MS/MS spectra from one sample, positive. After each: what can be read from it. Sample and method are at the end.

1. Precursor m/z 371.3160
(101.060,45) C5H9O2+
(111.044,98) C6H7O2+
(129.055,100) C6H9O3+
(133.086,6)
(147.065,12) C6H11O4+
(325.330,6)
Interpretation: [M+H]+ of C22H42O4; best candidate, uncertain: Di(2-ethylhexyl) adipate, CCCCC(CC)COC(=O)CCCCC(=O)OCC(CC)CCCC. Likely class: Fatty Acyls. Confidence 0.67. Eluted at 11.9 min.
Ranked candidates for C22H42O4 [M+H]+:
67% Di(2-ethylhexyl) adipate, CCCCC(CC)COC(=O)CCCCC(=O)OCC(CC)CCCC
11% Dioctyl adipate, CCCCCCCCOC(=O)CCCCC(=O)OCCCCCCCC
22% not listed

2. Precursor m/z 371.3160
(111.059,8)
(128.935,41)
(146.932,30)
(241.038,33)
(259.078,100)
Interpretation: Composition C22H43O4+; not identified further. A better scan would help confirm this. Much of the strong signal is not assigned to this ion. Eluted at 11.9 min.

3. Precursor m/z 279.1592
(149.023,100) C8H5O3+
Interpretation: [M+H]+ of C16H22O4; a weak lead is Dibutyl phthalate, CCCCOC(=O)c1ccccc1C(=O)OCCCC or something close to it. Likely class: Benzene and substituted derivatives. Confidence 0.52. Eluted at 11.9 min.
Ranked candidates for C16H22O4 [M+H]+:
52% Dibutyl phthalate, CCCCOC(=O)c1ccccc1C(=O)OCCCC
7% Diisobutyl phthalate, CC(C)COC(=O)c1ccccc1C(=O)OCC(C)C
5% MEHP, CCCCC(CC)COC(=O)c1ccccc1C(=O)O
36% not listed

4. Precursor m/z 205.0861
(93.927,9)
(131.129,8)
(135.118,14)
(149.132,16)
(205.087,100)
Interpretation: Best ion formula, uncertain: C12H13O3+. A better scan would help confirm this. Eluted at 11.9 min.

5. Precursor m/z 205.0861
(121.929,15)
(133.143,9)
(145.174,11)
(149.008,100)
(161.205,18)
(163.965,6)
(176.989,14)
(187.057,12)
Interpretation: Best ion formula, uncertain: C12H13O3+. A better scan would help confirm this. Much of the strong signal is not assigned to this ion. Eluted at 12.0 min.

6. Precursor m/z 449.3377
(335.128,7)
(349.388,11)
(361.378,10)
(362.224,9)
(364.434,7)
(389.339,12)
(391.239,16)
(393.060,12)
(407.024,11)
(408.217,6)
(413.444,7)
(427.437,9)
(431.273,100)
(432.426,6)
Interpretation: Best ion formula, uncertain: C26H45N2O4+. A better scan would help confirm this. Much of the strong signal is not assigned to this ion. Eluted at 12.0 min.

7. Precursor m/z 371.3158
(101.060,45) C5H9O2+
(111.044,96) C6H7O2+
(129.055,100) C6H9O3+
(133.086,7)
(147.065,13) C6H11O4+
Interpretation: [M+H]+ of C22H42O4; best candidate, uncertain: Di(2-ethylhexyl) adipate, CCCCC(CC)COC(=O)CCCCC(=O)OCC(CC)CCCC. Likely class: Fatty Acyls. Confidence 0.67. Eluted at 12.0 min.
Ranked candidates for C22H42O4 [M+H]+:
67% Di(2-ethylhexyl) adipate, CCCCC(CC)COC(=O)CCCCC(=O)OCC(CC)CCCC
11% Dioctyl adipate, CCCCCCCCOC(=O)CCCCC(=O)OCCCCCCCC
22% not listed

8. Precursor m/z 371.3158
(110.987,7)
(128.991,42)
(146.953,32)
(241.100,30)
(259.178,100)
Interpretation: Composition C22H43O4+; not identified further. A better scan would help confirm this. Much of the strong signal is not assigned to this ion. Eluted at 12.0 min.

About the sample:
Mass spectrometer: LTQ Velos ETD
Sample: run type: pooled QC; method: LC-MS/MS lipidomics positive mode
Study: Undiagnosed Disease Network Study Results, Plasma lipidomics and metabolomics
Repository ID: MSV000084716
